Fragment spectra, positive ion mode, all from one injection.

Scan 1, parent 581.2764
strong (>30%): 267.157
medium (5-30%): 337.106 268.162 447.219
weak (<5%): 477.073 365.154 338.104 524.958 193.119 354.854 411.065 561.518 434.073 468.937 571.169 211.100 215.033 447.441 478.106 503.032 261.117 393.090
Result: Tentative composition C34H37N4O5+. Retention 2.8 min.
Assigned peaks: 267.157: C13H21N3O3+•; 337.106: C20H17O5+

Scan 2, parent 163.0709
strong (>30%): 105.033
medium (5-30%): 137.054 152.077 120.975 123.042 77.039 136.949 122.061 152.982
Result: Unknown. Retention 3.6 min.

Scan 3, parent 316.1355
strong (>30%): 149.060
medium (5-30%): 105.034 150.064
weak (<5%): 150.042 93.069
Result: Tentative formulas, best first: C18H22NO2S+ (71% of fragment height). Retention 3.7 min.

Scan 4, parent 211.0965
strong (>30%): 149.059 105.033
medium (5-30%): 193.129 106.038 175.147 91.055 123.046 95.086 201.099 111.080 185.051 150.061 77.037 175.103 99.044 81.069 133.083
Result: [M+H]+ of C11H14O4; best candidate, uncertain: 2-(2-Hydroxyethoxy)ethyl benzoate, O=C(OCCOCCO)c1ccccc1. This scan alone may not settle the call. Retention 4.3 min.
Assigned peaks: 81.069: C6H9+; 91.055: C7H7+; 99.044: C5H7O2+; 105.033: C7H5O+; 111.080: C7H11O+; 149.059: C9H9O2+ (loss of C2H6O2)
Possible structures for C11H14O4 [M+H]+ (probability): 2-(2-Hydroxyethoxy)ethyl benzoate, O=C(OCCOCCO)c1ccccc1: 0.52; something else: 0.48

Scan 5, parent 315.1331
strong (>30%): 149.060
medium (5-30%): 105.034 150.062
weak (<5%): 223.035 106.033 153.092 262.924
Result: Tentative formulas, best first: C17H19N2O4+ (80% of fragment height). If right, neutral C17H18N2O4, [M+H]+. If C17H19N2O4+: main product ions: 149.060 C9H9O2+, 105.034 C7H5O+. Retention 4.5 min.

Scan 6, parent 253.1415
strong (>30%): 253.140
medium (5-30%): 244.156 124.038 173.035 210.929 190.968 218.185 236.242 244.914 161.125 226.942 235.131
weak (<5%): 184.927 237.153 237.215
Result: Tentative composition C12H22NaO4+. Another ion of the same compound would help confirm this. Retention 5.5 min.

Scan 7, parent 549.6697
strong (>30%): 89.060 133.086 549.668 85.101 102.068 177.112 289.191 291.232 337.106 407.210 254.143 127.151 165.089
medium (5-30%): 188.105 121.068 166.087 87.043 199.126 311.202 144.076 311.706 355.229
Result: By mass alone: 144.076 C5H10N3O2+, 133.086 C6H13O3+, 89.060 C4H9O2+, 85.101 C6H13+. Retention 6.1 min.

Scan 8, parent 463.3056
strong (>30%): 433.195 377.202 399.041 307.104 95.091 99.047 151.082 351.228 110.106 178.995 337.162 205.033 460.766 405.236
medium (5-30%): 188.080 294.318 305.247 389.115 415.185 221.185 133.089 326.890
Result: Tentative composition C27H43O6+. Retention 6.3 min.

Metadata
Sample origin: Homo sapiens
Mass spectrometer: maXis
Sample metadata: material: feces
Dataset: Danone fermentation study
Tags: fecal, fermentation, fermented foods
